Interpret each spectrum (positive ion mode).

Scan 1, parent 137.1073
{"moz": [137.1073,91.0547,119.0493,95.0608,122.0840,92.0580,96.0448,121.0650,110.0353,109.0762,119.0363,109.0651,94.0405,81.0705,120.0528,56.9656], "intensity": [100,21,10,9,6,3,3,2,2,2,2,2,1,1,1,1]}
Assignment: Likely formula C8H12N2 ([M+H]+, ion C8H13N2+). (p = 0.80). Observed at 0.4 min.
Candidates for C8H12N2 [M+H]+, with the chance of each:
  2-Isopropyl-5-methylpyrazine, Cc1cnc(C(C)C)cn1 0.06
  2,6-Diethylpyrazine, CCc1cncc(CC)n1 0.03
  2,5-diethylpyrazine, CCc1cnc(CC)cn1 0.03
  none of these 0.88
Assigned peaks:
  81.0705 C6H9+ (loss of C2H4N2)
  91.0547 C7H7+ (loss of CH6N2)
  95.0608 C5H7N2+ (loss of C3H6)
  109.0762 C6H9N2+ (loss of C2H4)
  122.0840 C7H10N2+•
  137.1073 precursor

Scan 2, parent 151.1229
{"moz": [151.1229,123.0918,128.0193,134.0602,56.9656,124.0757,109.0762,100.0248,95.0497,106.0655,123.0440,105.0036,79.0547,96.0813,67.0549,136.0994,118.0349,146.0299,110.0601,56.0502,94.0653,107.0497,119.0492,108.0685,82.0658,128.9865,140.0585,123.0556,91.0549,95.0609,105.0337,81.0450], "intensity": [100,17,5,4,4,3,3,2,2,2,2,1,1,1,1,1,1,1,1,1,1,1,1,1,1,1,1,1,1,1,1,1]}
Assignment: Tentative composition C9H15N2+. Observed at 0.4 min.

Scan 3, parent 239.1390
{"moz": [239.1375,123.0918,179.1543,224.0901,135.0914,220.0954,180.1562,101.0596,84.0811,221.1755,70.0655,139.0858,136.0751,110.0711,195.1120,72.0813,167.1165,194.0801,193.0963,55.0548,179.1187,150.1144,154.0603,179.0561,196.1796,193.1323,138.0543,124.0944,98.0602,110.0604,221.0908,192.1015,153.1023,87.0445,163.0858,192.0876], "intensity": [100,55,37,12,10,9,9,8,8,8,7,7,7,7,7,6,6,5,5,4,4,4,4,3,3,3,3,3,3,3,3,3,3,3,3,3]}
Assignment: Tentative formulas, best first: C12H19N2O3+, score 0.86. Top candidate: [M+H]+ of C12H18N2O3. Assuming C12H19N2O3+: fragment formulas: 192.1015 C11H14NO2+, 179.1187 C10H15N2O+, 153.1023 C8H13N2O+, 139.0858 C7H11N2O+, 138.0543 C7H8NO2+, 136.0751 C8H10NO+, 135.0914 C8H11N2+, 123.0918 C7H11N2+, 110.0604 C6H8NO+, 101.0596 C5H9O2+, 98.0602 C5H8NO+, 87.0445 C4H7O2+, 84.0811 C5H10N+, 72.0813 C4H10N+, 70.0655 C4H8N+, 55.0548 C4H7+. Observed at 0.4 min.

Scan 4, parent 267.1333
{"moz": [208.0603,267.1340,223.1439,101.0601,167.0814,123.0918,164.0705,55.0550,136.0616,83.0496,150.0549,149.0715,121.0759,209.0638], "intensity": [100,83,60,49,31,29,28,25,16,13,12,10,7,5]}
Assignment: Tentative composition C13H19N2O4+. Another ion of the same compound would help confirm this. (p = 0.54). Observed at 0.4 min.
Assigned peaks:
  55.0550 C4H7+
  83.0496 C5H7O+
  101.0601 C5H9O2+
  121.0759 C7H9N2+
  123.0918 C7H11N2+
  149.0715 C8H9N2O+
  150.0549 C8H8NO2+
  164.0705 C9H10NO2+
  167.0814 C8H11N2O2+
  208.0603 C10H10NO4+ (loss of C3H9N)
  223.1439 C12H19N2O2+ (loss of CO2)
  267.1340 precursor

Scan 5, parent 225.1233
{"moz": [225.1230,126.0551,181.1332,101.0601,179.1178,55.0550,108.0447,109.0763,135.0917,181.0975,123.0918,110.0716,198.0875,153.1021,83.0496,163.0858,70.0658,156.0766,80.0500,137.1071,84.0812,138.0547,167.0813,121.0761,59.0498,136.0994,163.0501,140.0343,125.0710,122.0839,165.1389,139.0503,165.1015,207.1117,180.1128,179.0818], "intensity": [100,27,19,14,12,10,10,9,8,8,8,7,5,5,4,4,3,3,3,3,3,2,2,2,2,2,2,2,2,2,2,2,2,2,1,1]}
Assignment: Likely formula C11H16N2O3 ([M+H]+, ion C11H17N2O3+). (p = 0.73). Observed at 0.4 min.
Assigned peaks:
  55.0550 C4H7+
  59.0498 C3H7O+
  70.0658 C4H8N+
  80.0500 C5H6N+
  83.0496 C5H7O+
  84.0812 C5H10N+
  101.0601 C5H9O2+
  108.0447 C6H6NO+
  109.0763 C6H9N2+
  121.0761 C7H9N2+
  123.0918 C7H11N2+
  125.0710 C6H9N2O+
  126.0551 C6H8NO2+ (loss of C5H9NO)
  135.0917 C8H11N2+ (loss of C3H6O3)
  137.1071 C8H13N2+ (loss of C3H4O3)
  138.0547 C7H8NO2+ (loss of C4H9NO)
  139.0503 C6H7N2O2+ (loss of C5H10O)
  140.0343 C6H6NO3+ (loss of C5H11N)
  153.1021 C8H13N2O+ (loss of C3H4O2)
  163.0501 C8H7N2O2+ (loss of C3H10O)
  165.1015 C9H13N2O+ (loss of C2H4O2)
  167.0813 C8H11N2O2+ (loss of C3H6O)
  179.0818 C9H11N2O2+ (loss of C2H6O)
  179.1178 C10H15N2O+ (loss of CH2O2)
  181.0975 C9H13N2O2+ (loss of C2H4O)
  181.1332 C10H17N2O+ (loss of CO2)
  225.1230 precursor

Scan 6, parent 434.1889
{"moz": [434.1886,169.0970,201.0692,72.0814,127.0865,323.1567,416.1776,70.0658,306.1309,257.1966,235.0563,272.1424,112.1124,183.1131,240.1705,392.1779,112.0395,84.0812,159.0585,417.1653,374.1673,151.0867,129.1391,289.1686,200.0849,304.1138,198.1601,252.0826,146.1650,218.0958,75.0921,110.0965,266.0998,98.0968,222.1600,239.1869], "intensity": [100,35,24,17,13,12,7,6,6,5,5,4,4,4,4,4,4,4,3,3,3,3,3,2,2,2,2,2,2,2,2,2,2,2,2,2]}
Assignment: Likely formula C17H31N5O4S2 ([M+H]+, ion C17H32N5O4S2+). (p = 0.87). Observed at 0.4 min.
Assigned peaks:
  70.0658 C4H8N+
  72.0814 C4H10N+
  75.0921 C3H11N2+
  84.0812 C5H10N+
  98.0968 C6H12N+
  110.0965 C7H12N+
  112.0395 C5H6NO2+
  112.1124 C7H14N+
  127.0865 C6H11N2O+
  129.1391 C7H17N2+
  146.1650 C7H20N3+
  151.0867 C8H11N2O+
  159.0585 C6H11N2OS+
  169.0970 C8H13N2O2+
  183.1131 C9H15N2O2+
  198.1601 C10H20N3O+
  200.0849 C8H14N3OS+
  201.0692 C8H13N2O2S+
  222.1600 C12H20N3O+
  239.1869 C12H23N4O+
  240.1705 C12H22N3O2+
  257.1966 C12H25N4O2+
  266.0998 C9H20N3O2S2+
  272.1424 C12H22N3O2S+
  306.1309 C12H24N3O2S2+
  323.1567 C12H27N4O2S2+
  392.1779 C15H30N5O3S2+ (loss of C2H2O)
  434.1886 precursor

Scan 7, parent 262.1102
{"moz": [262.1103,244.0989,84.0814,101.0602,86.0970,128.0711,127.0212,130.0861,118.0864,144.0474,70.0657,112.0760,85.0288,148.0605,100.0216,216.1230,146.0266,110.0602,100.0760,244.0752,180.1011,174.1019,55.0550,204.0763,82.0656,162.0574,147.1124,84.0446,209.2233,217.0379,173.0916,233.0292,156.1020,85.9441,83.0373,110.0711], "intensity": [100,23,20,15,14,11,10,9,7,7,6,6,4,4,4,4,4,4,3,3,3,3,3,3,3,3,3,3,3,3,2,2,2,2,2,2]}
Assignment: Tentative composition C11H20NO4S+. This scan alone may not settle the call. (p = 0.72). Observed at 0.4 min.
Assigned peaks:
  55.0550 C4H7+
  70.0657 C4H8N+
  82.0656 C5H8N+
  84.0446 C4H6NO+
  84.0814 C5H10N+
  85.0288 C4H5O2+
  86.0970 C5H12N+
  100.0216 C4H6NS+
  100.0760 C5H10NO+
  101.0602 C5H9O2+
  110.0602 C6H8NO+
  112.0760 C6H10NO+
  118.0864 C5H12NO2+
  127.0212 C6H7OS+
  128.0711 C6H10NO2+
  130.0861 C6H12NO2+
  144.0474 C6H10NOS+
  146.0266 C5H8NO2S+
  148.0605 C5H10NO4+
  156.1020 C8H14NO2+
  216.1230 C10H18NO4+ (loss of CH2S)
  262.1103 precursor

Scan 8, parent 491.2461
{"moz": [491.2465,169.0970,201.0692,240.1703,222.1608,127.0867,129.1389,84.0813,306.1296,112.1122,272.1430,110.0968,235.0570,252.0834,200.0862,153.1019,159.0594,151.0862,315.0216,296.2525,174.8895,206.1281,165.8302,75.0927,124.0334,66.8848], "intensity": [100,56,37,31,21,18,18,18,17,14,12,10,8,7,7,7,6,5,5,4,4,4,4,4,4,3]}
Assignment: Small ions: 169.0970 C8H13N2O2+, 129.1389 C7H17N2+, 127.0867 C6H11N2O+, 112.1122 C7H14N+, 110.0968 C7H12N+, 84.0813 C5H10N+. Commonly read as 84.0813 (lysine or pipecolate immonium), though other structures fit. Observed at 0.4 min.

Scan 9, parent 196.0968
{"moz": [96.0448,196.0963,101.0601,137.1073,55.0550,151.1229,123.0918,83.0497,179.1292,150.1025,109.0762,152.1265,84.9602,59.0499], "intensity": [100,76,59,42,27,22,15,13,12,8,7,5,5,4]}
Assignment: Likely formula C10H13NO3 ([M+H]+, ion C10H14NO3+). (p = 0.75). Observed at 0.4 min.
Candidates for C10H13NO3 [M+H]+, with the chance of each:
  5-(4-oxo-1-pyridinyl)pentanoic acid, O=C(O)CCCCn1ccc(=O)cc1 0.10
  none of these 0.90
Assigned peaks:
  55.0550 C4H7+
  59.0499 C3H7O+
  83.0497 C5H7O+
  96.0448 C5H6NO+
  101.0601 C5H9O2+ (loss of C5H5NO)
  196.0963 precursor

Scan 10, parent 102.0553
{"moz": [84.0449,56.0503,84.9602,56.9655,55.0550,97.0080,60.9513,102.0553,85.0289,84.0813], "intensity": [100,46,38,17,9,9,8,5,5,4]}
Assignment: Tentative composition C4H8NO2+. Another ion of the same compound would help confirm this. (p = 0.79). Observed at 0.3 min.
Assigned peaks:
  56.0503 C3H6N+ (loss of CH2O2)
  84.0449 C4H6NO+ (loss of H2O)
  85.0289 C4H5O2+ (loss of NH3)
  102.0553 precursor

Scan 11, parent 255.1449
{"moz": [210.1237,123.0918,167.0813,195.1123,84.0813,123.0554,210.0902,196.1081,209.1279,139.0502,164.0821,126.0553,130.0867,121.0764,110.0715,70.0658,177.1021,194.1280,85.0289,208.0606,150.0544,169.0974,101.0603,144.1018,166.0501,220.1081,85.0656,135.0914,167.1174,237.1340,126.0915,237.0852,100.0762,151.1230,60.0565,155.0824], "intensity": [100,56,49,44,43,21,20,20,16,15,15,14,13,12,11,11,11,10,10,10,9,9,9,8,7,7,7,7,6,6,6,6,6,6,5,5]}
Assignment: Tentative composition C11H19N4O3+. (p = 0.70). Observed at 0.4 min.
Assigned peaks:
  70.0658 C4H8N+
  84.0813 C5H10N+
  85.0289 C4H5O2+
  85.0656 C5H9O+
  100.0762 C5H10NO+
  101.0603 C5H9O2+
  110.0715 C5H8N3+
  121.0764 C7H9N2+
  123.0554 C6H7N2O+
  123.0918 C7H11N2+
  126.0553 C6H8NO2+
  126.0915 C7H12NO+
  130.0867 C6H12NO2+
  135.0914 C8H11N2+
  139.0502 C6H7N2O2+
  144.1018 C7H14NO2+
  150.0544 C8H8NO2+
  151.1230 C9H15N2+
  155.0824 C7H11N2O2+
  164.0821 C8H10N3O+ (loss of C3H9NO2)
  166.0501 C8H8NO3+ (loss of C3H11N3)
  167.0813 C8H11N2O2+ (loss of C3H8N2O)
  167.1174 C9H15N2O+ (loss of C2H4N2O2)
  169.0974 C8H13N2O2+ (loss of C3H6N2O)
  177.1021 C10H13N2O+ (loss of CH6N2O2)
  195.1123 C10H15N2O2+ (loss of CH4N2O)
  196.1081 C9H14N3O2+ (loss of C2H5NO)
  210.1237 C10H16N3O2+ (loss of CH3NO)
  220.1081 C11H14N3O2+ (loss of H2O + NH3)
  237.1340 C11H17N4O2+ (loss of H2O)

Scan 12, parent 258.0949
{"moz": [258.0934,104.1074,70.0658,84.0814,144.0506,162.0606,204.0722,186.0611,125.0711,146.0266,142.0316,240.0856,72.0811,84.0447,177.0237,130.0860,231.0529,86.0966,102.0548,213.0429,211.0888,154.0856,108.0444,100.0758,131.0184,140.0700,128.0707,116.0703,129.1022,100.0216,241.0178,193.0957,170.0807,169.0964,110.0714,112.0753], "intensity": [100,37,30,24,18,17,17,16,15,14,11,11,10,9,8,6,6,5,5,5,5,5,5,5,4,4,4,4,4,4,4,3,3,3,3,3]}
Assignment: Neutral losses: H2O to 240.0856. Small ions: 130.0860 C6H12NO2+, 128.0707 C6H10NO2+, 125.0711 C6H9N2O+, 116.0703 C5H10NO2+, 110.0714 C5H8N3+, 108.0444 C6H6NO+, 104.1074 C5H14NO+, 102.0548 C4H8NO2+, 100.0758 C5H10NO+, 86.0966 C5H12N+, 84.0814 C5H10N+, 84.0447 C4H6NO+, 72.0811 C4H10N+. Commonly read as 104.1074 (choline), 84.0814 (lysine or pipecolate immonium), 84.0447 (glutamate or glutamine fragment), though other structures fit. Observed at 0.4 min.

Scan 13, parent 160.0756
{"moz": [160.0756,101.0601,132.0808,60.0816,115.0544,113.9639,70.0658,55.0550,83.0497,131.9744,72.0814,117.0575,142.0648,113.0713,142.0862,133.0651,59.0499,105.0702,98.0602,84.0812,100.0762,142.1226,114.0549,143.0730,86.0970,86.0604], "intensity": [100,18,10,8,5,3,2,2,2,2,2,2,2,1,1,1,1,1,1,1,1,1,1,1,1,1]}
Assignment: Likely formula C10H9NO ([M+H]+, ion C10H10NO+). Observed at 0.4 min.

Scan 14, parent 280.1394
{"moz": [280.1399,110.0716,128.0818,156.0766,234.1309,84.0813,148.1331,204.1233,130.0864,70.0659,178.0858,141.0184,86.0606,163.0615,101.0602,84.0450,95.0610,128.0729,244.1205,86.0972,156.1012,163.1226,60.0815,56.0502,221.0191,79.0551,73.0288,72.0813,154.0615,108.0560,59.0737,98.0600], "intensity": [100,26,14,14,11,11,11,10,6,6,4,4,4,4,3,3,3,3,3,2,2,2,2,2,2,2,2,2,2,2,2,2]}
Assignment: Tentative composition C11H22NO7+. Observed at 0.3 min.

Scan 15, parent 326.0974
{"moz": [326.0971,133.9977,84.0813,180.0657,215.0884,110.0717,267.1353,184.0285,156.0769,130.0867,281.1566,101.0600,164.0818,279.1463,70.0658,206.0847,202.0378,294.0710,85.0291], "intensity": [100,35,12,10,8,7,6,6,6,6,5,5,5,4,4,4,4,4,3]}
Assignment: Tentative composition C9H22NNaO8P+. Another ion of the same compound would help confirm this. (p = 0.82). Observed at 0.4 min.
Assigned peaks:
  70.0658 C4H8N+
  84.0813 C5H10N+
  85.0291 C4H5O2+
  101.0600 C5H9O2+
  130.0867 C6H12NO2+
  133.9977 CH6NNaO3P+
  184.0285 C8H9O3P+•
  215.0884 C8H16NaO5+
  294.0710 C8H18NNaO7P+ (loss of CH4O)
  326.0971 precursor

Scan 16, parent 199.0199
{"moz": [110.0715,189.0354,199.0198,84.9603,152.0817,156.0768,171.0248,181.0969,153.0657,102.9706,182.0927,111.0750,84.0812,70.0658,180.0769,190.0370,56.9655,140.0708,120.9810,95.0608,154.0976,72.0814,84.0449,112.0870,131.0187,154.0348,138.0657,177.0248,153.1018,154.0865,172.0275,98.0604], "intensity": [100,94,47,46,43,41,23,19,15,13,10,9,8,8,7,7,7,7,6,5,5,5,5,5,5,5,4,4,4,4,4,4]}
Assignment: Neutral losses: CO to 171.0248. Observed at 0.3 min.

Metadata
Sample origin: Rattus norvegicus
Mass spectrometer: Q Exactive
Preparation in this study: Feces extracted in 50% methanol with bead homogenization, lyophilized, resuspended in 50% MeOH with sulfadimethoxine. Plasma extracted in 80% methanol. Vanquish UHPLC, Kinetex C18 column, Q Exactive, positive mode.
Run details: strain: Sprague Dawley; method: C18 reverse phase, positive mode, Q Exactive; time: time point 3; extract: methanol-water methanol-water (1:1); material: feces; treatment: control diet; latitude and longitude as deposited: 42.06 N, 87.67 W; sleep: ad libitum
Title: ONR Primary - Stool and Plasma
